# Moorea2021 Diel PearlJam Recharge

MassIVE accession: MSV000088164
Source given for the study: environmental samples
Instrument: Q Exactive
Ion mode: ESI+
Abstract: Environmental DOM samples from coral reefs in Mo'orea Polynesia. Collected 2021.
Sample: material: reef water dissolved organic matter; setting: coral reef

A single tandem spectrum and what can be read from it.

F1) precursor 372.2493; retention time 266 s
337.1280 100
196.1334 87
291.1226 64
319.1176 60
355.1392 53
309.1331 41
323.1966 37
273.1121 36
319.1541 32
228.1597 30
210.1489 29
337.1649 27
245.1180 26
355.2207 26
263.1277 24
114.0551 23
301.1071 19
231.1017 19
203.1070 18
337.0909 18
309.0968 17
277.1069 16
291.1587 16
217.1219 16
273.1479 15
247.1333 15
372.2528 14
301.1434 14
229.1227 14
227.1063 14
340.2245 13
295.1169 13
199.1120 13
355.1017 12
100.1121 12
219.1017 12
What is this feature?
Composition C18H34N3O5+; not identified further. A better scan would help confirm this. Much of the strong signal is not assigned to this ion.
